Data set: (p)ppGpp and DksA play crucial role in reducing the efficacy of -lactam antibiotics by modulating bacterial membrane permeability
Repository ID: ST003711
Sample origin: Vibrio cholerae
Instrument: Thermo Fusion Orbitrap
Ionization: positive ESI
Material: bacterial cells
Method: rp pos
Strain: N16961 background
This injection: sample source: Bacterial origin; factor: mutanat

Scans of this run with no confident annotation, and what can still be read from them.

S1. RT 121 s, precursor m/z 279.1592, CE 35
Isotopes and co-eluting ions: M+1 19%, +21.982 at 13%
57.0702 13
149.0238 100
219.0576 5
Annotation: Assigned ions: 149.0238 C8H5O3+, 57.0702 C4H9+. [M+H]+ of C16H22O4; probably Dibutyl phthalate, CCCCOC(=O)c1ccccc1C(=O)OCCCC or a near isomer. Class: Benzene and substituted derivatives.
Candidates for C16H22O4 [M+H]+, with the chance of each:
Dibutyl phthalate, CCCCOC(=O)c1ccccc1C(=O)OCCCC: 82%
Diisobutyl phthalate, CC(C)COC(=O)c1ccccc1C(=O)OCC(C)C: 6%
none of these: 12%

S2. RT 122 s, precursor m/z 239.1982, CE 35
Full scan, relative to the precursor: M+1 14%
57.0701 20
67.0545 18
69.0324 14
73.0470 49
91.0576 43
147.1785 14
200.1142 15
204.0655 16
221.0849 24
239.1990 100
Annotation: Likely siloxane background ion.

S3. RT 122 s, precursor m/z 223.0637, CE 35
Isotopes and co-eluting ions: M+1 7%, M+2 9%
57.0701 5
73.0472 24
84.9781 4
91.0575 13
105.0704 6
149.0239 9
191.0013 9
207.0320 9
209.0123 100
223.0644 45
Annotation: Likely metal adduct ion.

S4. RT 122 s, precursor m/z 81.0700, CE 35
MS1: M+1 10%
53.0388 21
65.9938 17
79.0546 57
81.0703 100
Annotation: Precursor loses C2H4 to 53.0388. Tentative composition C6H9+.

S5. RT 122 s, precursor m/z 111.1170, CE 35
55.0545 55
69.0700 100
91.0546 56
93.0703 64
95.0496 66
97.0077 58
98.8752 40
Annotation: Precursor loses C3H6 to 69.0700, C4H8 to 55.0545. Main product ions: 69.0700 C5H9+, 55.0545 C4H7+. The ion is C8H15+. The spectrum may be mixed.

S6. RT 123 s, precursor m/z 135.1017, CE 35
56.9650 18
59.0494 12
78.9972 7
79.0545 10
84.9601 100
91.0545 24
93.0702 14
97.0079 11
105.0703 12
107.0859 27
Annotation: Tentative composition C6H15O3+. Much of the strong signal is not assigned to this ion. The spectrum may be mixed.

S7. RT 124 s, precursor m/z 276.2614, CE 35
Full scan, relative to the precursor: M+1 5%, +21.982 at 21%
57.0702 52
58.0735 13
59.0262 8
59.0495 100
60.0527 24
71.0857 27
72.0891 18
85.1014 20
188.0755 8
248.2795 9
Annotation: C16H35O3+; most likely C16H34O3 as [M+H]+. No structure assigned. What was isolated is the M+1 isotope of that ion.

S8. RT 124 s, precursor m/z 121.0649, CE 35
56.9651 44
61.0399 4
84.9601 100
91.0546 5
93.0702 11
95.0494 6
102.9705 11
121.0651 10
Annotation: Tentative composition C8H9O+. This spectrum alone may not be enough to confirm it. Much of the strong signal is not assigned to this ion. The spectrum may be mixed.

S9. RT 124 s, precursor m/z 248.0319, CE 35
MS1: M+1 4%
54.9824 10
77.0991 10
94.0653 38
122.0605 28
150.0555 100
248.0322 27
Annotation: Precursor loses H3PO4 to 150.0555. Fragments: 150.0555 C8H8NO2+, 122.0605 C7H8NO+, 94.0653 C6H8N+. [M+H]+ of C8H10NO6P; probably Pyridoxal 5'-phosphate, Cc1ncc(COP(=O)(O)O)c(C=O)c1O or a near isomer.
Candidates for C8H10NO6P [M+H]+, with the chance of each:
Pyridoxal 5'-phosphate, Cc1ncc(COP(=O)(O)O)c(C=O)c1O: 32%
none of these: 68%

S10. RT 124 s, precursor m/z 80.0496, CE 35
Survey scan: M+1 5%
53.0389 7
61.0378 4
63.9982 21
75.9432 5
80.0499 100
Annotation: Precursor loses HCN to 53.0389. Tentative composition C5H6N+. May be an in-source fragment.

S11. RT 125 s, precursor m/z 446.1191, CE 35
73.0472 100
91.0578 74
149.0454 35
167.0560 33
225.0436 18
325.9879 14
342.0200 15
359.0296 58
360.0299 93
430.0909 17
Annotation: Likely siloxane background ion.

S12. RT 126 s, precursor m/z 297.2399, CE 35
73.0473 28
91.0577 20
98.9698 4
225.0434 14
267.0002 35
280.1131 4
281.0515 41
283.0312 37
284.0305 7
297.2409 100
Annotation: The ion is C16H34NaO3+. Another ion of the same compound would help confirm this. Much of the strong signal is not assigned to this ion. The spectrum may be mixed.

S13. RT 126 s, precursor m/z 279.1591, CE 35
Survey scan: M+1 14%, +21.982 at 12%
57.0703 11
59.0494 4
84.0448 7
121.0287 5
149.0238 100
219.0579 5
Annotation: Fragment formulas: 149.0238 C8H5O3+, 57.0703 C4H9+. [M+H]+ of C16H22O4; probably Dibutyl phthalate, CCCCOC(=O)c1ccccc1C(=O)OCCCC or a near isomer.
Candidates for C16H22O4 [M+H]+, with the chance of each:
Dibutyl phthalate, CCCCOC(=O)c1ccccc1C(=O)OCCCC: 81%
Diisobutyl phthalate, CC(C)COC(=O)c1ccccc1C(=O)OCC(C)C: 6%
none of these: 13%

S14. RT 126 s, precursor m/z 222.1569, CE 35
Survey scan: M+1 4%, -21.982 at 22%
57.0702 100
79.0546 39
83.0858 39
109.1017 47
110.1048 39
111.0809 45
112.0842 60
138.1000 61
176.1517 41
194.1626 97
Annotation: Precursor loses CO to 194.1626, CH2O2 to 176.1517. The ion is C14H21O2+. What was isolated is the M+1 isotope of that ion.

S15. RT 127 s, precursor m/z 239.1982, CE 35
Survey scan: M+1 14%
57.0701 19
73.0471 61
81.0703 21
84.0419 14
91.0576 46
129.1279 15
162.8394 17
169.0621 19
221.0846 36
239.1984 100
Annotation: Likely siloxane background ion.

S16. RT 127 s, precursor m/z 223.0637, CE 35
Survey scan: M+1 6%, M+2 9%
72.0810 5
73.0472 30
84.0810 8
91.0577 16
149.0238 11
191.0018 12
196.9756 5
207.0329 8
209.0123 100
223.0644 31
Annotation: Likely metal adduct ion.

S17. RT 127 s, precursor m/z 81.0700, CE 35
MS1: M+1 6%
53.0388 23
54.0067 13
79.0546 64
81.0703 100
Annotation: Precursor loses C2H4 to 53.0388. The ion is C6H9+.

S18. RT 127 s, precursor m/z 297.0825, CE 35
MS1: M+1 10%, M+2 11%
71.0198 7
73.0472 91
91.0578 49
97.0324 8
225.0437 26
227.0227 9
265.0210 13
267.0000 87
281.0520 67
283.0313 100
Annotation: Likely siloxane background ion.

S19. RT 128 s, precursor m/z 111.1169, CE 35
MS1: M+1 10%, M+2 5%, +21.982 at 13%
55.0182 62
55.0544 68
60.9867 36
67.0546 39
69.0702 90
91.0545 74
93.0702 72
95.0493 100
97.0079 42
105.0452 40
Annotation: Precursor loses C3H6 to 69.0702, C4H8 to 55.0544. The ion is C8H15+. Much of the strong signal is not assigned to this ion.

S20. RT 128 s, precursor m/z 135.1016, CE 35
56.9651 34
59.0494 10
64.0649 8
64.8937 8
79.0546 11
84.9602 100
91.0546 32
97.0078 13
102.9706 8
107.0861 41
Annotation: Tentative composition C6H15O3+. Much of the strong signal is not assigned to this ion. The spectrum may be mixed.

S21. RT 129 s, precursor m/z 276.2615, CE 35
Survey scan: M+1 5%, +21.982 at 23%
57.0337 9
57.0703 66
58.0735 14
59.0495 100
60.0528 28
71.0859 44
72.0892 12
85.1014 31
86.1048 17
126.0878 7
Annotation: C16H35O3+; most likely C16H34O3 as [M+H]+. No structure assigned. What was isolated is the M+1 isotope of that ion.

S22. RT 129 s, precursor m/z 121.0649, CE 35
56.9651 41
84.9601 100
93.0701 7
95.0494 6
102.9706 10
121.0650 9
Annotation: Tentative composition C8H9O+. This spectrum alone may not be enough to confirm it. Much of the strong signal is not assigned to this ion. The spectrum may be mixed.

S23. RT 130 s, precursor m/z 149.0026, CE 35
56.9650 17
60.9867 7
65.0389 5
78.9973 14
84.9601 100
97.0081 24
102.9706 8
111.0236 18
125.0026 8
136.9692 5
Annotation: Likely calcium adduct ion: CaC5H5N2O+. The spectrum may be mixed.

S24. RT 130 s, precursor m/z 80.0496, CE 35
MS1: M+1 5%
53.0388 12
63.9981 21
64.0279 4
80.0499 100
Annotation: Precursor loses HCN to 53.0388. Tentative composition C5H6N+. May be an in-source fragment.

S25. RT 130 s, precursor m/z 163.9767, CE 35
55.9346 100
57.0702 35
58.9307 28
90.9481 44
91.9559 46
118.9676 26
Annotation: Likely inorganic or metal-containing ion.

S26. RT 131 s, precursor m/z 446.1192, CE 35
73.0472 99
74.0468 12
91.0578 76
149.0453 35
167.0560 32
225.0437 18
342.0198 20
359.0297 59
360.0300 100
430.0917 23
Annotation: Likely siloxane background ion.

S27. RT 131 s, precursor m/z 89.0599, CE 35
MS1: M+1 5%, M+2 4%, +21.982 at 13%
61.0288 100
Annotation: Precursor loses C2H4 to 61.0288. C4H9O2+; most likely C4H8O2 as [M+H]+. No structure assigned.
Candidates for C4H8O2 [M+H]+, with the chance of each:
Ethyl acetate, CCOC(C)=O: 36%
Isopropyl formate, CC(C)OC=O: 10%
none of these: 54%

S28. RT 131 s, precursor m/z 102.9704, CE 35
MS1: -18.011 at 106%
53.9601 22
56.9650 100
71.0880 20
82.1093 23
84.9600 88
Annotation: Likely inorganic or metal-containing ion.

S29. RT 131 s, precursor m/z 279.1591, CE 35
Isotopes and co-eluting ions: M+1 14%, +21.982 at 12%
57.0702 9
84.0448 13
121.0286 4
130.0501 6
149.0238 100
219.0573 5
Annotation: Fragments: 149.0238 C8H5O3+, 57.0702 C4H9+. [M+H]+ of C16H22O4; probably Dibutyl phthalate, CCCCOC(=O)c1ccccc1C(=O)OCCCC or a near isomer.
Candidates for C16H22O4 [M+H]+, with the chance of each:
Dibutyl phthalate, CCCCOC(=O)c1ccccc1C(=O)OCCCC: 75%
Diisobutyl phthalate, CC(C)COC(=O)c1ccccc1C(=O)OCC(C)C: 6%
none of these: 19%

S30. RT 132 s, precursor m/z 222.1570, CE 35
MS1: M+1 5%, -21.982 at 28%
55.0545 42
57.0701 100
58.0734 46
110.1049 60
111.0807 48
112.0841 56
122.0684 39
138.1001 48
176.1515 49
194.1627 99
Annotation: Precursor loses CO to 194.1627, CH2O2 to 176.1515. The ion is C14H21O2+. What was isolated is the M+1 isotope of that ion.
